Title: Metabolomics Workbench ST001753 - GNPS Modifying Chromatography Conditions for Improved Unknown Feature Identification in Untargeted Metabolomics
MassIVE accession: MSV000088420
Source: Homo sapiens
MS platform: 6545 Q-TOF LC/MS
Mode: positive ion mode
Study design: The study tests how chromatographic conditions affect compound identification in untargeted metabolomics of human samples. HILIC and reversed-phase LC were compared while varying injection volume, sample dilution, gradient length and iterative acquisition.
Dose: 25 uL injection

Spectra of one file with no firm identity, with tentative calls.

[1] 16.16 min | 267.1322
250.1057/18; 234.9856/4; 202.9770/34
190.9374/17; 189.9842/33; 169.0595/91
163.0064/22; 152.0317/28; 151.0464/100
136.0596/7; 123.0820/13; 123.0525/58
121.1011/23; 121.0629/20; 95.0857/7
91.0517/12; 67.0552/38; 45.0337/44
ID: Candidate ion formulas, none certain: C11H20N2NaO4+, score 0.17. Mass differences fit NH3 to 250.1057. Small ions: 121.1011 C9H13+, 95.0857 C7H11+, 67.0552 C5H7+, 45.0337 C2H5O+.

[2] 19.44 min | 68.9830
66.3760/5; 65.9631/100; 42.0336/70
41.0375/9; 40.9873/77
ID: Likely inorganic or metal-containing ion.

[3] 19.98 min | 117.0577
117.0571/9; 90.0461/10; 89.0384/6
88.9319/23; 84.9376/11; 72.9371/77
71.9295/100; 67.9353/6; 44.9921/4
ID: Mass differences fit HCN to 90.0461. Small ions: 89.0384 C7H5+.

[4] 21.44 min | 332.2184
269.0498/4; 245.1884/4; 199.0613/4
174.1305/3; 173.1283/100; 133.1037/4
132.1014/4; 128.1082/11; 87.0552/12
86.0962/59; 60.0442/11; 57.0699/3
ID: [M+H]+ of C15H29N3O5; a weak lead is Ser-Ile-Leu, CCC(C)C(NC(=O)C(N)CO)C(=O)NC(CC(C)C)C(=O)O or something close to it.
Annotated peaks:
60.0442 = C2H6NO+
86.0962 = C5H12N+
87.0552 = C3H7N2O+
128.1082 = C7H14NO+
132.1014 = C6H14NO2+
173.1283 = C8H17N2O2+
Structure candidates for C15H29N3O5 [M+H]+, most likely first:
Ser-Ile-Ile, CCC(C)C(NC(=O)C(NC(=O)C(N)CO)C(C)CC)C(=O)O: 16%
Ser-Ile-Leu, CCC(C)C(NC(=O)C(N)CO)C(=O)NC(CC(C)C)C(=O)O: 10%
Ser-Leu-Leu, CC(C)CC(NC(=O)C(CC(C)C)NC(=O)C(N)CO)C(=O)O: 4%
Ser-Leu-Ile, CCC(C)C(NC(=O)C(CC(C)C)NC(=O)C(N)CO)C(=O)O: 4%
something else: 66%

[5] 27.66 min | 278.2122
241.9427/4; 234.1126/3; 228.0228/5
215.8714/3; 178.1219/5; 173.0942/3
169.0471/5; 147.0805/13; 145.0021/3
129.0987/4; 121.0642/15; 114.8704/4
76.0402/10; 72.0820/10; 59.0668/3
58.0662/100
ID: Tentatively Venlafaxine, COc1ccc(C(CN(C)C)C2(O)CCCCC2)cc1 (C17H27NO2, [M+H]+). Likely class: Phenol ethers.
Annotated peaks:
58.0662 = C3H8N+
72.0820 = C4H10N+
76.0402 = C2H6NO2+
121.0642 = C8H9O+
147.0805 = C10H11O+
178.1219 = C11H16NO+
Structure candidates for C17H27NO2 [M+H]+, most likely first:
Venlafaxine, COc1ccc(C(CN(C)C)C2(O)CCCCC2)cc1: 58%
something else: 42%

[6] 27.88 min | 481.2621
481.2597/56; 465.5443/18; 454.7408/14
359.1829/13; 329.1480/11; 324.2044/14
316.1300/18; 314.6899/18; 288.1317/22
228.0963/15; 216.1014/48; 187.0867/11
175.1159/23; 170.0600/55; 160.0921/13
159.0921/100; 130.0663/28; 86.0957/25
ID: Small ions: 86.0957 C5H12N+. Commonly read as 86.0957 (leucine or isoleucine immonium), though other structures fit.

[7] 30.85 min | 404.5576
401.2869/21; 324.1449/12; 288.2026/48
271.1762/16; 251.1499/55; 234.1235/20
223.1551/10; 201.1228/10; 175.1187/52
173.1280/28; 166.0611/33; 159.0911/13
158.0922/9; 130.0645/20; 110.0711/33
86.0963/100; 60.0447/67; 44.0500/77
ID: Small ions: 86.0963 C5H12N+, 60.0447 C2H6NO+, 44.0500 C2H6N+. Commonly read as 86.0963 (leucine or isoleucine immonium), though other structures fit.

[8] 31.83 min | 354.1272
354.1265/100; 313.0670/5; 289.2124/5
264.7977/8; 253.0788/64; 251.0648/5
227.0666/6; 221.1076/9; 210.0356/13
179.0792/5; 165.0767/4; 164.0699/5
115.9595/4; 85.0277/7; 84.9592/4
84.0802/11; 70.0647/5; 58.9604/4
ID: Tentative composition C19H20N3O2S+.
Annotated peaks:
70.0647 = C4H8N+
84.0802 = C5H10N+
85.0277 = C4H5O2+
164.0699 = C9H10NO2+
210.0356 = C13H8NS+
221.1076 = C15H13N2+
251.0648 = C15H11N2S+
253.0788 = C15H13N2S+
354.1265 = C19H20N3O2S+ precursor
Structure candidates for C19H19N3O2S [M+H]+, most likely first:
O=C(O)CN1CCN(C2=Nc3ccccc3Sc3ccccc32)CC1 (in silico): 12%
something else: 88%

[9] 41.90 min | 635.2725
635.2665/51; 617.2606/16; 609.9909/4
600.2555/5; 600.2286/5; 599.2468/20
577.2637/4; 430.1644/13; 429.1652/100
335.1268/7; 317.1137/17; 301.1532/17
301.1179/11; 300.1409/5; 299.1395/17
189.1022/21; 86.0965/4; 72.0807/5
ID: Candidate ion formulas, none certain: C33H39N4O9+, score 0.10. Mass differences fit H2O to 617.2606, 2 H2O to 599.2468.

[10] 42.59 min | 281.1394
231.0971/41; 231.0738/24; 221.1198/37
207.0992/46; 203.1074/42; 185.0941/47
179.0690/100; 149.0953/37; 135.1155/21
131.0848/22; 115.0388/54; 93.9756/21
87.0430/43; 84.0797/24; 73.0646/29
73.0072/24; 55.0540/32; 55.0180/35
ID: Mass differences fit C5H8O4 to 149.0953. Small ions: 115.0388 C5H7O3+, 87.0430 C4H7O2+, 84.0797 C5H10N+, 55.0540 C4H7+, 55.0180 C3H3O+. Commonly read as 84.0797 (lysine or pipecolate immonium), though other structures fit.

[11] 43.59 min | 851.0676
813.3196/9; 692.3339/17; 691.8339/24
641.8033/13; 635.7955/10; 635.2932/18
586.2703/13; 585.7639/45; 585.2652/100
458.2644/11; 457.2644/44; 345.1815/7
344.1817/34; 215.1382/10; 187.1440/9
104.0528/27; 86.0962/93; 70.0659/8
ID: Small ions: 86.0962 C5H12N+, 70.0659 C4H8N+. Commonly read as 86.0962 (leucine or isoleucine immonium), though other structures fit.

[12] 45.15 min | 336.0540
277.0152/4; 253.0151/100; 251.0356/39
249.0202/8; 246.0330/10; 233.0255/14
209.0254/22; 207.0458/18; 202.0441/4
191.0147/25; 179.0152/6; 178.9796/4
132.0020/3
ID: Candidate ion formulas, none certain: C15H14NO6S+, score 0.57. If right, neutral C15H13NO6S, [M+H]+. Assuming C15H14NO6S+: fragments: 277.0152 C13H9O5S+, 233.0255 C12H9O3S+, 209.0254 C10H9O3S+, 207.0458 C11H11O2S+, 191.0147 C10H7O2S+, 179.0152 C9H7O2S+.

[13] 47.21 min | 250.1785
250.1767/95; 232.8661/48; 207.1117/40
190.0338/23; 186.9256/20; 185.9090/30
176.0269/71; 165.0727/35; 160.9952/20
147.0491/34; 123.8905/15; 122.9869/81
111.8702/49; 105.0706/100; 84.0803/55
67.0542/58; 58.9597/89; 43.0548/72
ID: Small ions: 105.0706 C8H9+, 84.0803 C5H10N+, 67.0542 C5H7+, 43.0548 C3H7+. Commonly read as 84.0803 (lysine or pipecolate immonium), though other structures fit.

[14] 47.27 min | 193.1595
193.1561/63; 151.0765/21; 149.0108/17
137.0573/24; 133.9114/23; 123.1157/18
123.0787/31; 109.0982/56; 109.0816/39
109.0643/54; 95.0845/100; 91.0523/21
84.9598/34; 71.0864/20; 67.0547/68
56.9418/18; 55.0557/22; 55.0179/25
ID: Small ions: 71.0864 C5H11+, 67.0547 C5H7+, 55.0557 C4H7+, 55.0179 C3H3O+.

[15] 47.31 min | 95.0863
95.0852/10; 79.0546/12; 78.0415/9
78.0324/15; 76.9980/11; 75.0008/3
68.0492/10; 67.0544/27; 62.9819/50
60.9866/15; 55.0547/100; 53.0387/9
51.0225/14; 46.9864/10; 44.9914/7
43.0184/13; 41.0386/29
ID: Tentative composition C7H11+.
Annotated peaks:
41.0386 = C3H5+
51.0225 = C4H3+
53.0387 = C4H5+
55.0547 = C4H7+
67.0544 = C5H7+
79.0546 = C6H7+
95.0852 = C7H11+ precursor

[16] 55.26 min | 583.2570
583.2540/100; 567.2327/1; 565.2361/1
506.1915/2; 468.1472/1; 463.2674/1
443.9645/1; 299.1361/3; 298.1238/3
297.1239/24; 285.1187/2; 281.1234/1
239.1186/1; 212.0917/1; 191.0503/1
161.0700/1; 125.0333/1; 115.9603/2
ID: Tentative composition C33H35N4O6+.
Annotated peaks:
285.1187 = C11H17N4O5+
297.1239 = C17H17N2O3+
298.1238 = C21H16NO+
506.1915 = C32H28NO5+
583.2540 = C33H35N4O6+ precursor
Structure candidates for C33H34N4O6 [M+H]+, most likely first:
C=CC1=C(C)C(=O)NC1=Cc1[nH]c(Cc2[nH]c3c(c2CCC(=O)O)C(C)C2=C(C=C)C(=O)NC2=C3)c(CCC(=O)O)c1C: 20%
something else: 80%

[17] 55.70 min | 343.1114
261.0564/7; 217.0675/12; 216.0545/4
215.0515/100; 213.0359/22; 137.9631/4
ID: Candidate ion formulas, none certain: C18H19N2O3S+, score 0.35.

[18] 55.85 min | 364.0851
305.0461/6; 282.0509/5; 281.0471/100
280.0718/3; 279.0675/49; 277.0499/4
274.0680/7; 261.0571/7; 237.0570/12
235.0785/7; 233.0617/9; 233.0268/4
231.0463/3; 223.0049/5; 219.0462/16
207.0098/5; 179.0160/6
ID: Candidate ion formulas, none certain: C17H18NO6S+, score 0.33.

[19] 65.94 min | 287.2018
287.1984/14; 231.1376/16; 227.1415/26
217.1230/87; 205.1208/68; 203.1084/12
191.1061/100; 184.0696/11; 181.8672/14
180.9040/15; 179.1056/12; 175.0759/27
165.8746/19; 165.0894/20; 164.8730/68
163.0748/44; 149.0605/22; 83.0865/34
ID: Likely formula C19H26O2 ([M+H]+, ion C19H27O2+).
Annotated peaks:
83.0865 = C6H11+
149.0605 = C9H9O2+
163.0748 = C10H11O2+
165.0894 = C10H13O2+
175.0759 = C11H11O2+
179.1056 = C11H15O2+
191.1061 = C12H15O2+
205.1208 = C13H17O2+
217.1230 = C14H17O2+
227.1415 = C16H19O+
231.1376 = C15H19O2+
287.1984 = C19H27O2+ precursor

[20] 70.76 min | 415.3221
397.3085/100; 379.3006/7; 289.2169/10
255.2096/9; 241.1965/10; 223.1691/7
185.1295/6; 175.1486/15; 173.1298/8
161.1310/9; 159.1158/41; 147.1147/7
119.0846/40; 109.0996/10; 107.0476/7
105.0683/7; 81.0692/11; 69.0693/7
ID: [M+H-2H2O]+ of C27H46O5; a weak lead is trihydroxycholestanoic acid, CC(CCCC(C)C1CCC2C3C(O)CC4CC(O)CCC4(C)C3CC(O)C12C)C(=O)O or something close to it. Likely class: Steroids and steroid derivatives.
Annotated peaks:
69.0693 = C5H9+
81.0692 = C6H9+
105.0683 = C8H9+
107.0476 = C7H7O+
109.0996 = C8H13+
119.0846 = C9H11+
159.1158 = C12H15+
161.1310 = C12H17+
175.1486 = C13H19+
223.1691 = C14H23O2+
241.1965 = C18H25+
255.2096 = C19H27+
289.2169 = C19H29O2+
379.3006 = C27H39O+
397.3085 = C27H41O2+
Structure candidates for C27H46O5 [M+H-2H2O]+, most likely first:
trihydroxycholestanoic acid, CC(CCCC(C)C1CCC2C3C(O)CC4CC(O)CCC4(C)C3CC(O)C12C)C(=O)O: 15%
CCC1C(O)C2C(CC(O)C3(C)C(C(C)CC(C)C(=O)O)CCC23)C2(C)CCC(O)CC12: 3%
something else: 82%

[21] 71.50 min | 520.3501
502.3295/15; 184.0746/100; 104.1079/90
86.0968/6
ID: Small ions: 104.1079 C5H14NO+, 86.0968 C5H12N+. Commonly read as 104.1079 (choline), though other structures fit.

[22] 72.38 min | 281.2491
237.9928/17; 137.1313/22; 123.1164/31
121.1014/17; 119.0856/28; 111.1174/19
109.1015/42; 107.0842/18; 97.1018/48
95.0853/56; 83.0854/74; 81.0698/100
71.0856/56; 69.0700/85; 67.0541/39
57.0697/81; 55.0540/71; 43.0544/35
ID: Composition C18H33O2+; not identified further. Likely class: Fatty Acyls. A better scan would help confirm this.
Annotated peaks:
43.0544 = C3H7+
55.0540 = C4H7+
57.0697 = C4H9+
67.0541 = C5H7+
69.0700 = C5H9+
71.0856 = C5H11+
81.0698 = C6H9+
83.0854 = C6H11+
95.0853 = C7H11+
97.1018 = C7H13+
107.0842 = C8H11+
109.1015 = C8H13+
111.1174 = C8H15+
119.0856 = C9H11+
121.1014 = C9H13+
123.1164 = C9H15+
137.1313 = C10H17+

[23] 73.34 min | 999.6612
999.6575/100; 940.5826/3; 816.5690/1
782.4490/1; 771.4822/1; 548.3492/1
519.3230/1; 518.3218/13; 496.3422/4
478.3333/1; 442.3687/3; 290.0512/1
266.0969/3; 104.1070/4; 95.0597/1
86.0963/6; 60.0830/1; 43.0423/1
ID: Mass differences fit C3H9N to 940.5826. Small ions: 104.1070 C5H14NO+, 86.0963 C5H12N+. Commonly read as 104.1070 (choline), 86.0963 (leucine or isoleucine immonium), though other structures fit.

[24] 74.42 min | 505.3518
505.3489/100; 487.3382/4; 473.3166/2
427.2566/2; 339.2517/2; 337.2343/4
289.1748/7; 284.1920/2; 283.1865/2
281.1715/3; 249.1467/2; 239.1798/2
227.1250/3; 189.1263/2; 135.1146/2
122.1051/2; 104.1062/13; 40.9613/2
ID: Mass differences fit H2O to 487.3382. Small ions: 104.1062 C5H14NO+. Commonly read as 104.1062 (choline), though other structures fit.

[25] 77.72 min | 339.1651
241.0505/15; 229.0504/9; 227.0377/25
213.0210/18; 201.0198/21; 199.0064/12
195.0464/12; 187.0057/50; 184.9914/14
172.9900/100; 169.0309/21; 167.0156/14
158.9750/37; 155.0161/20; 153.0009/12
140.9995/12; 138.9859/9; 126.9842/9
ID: Candidate ion formulas, none certain: C18H27O4S+, score 0.46.
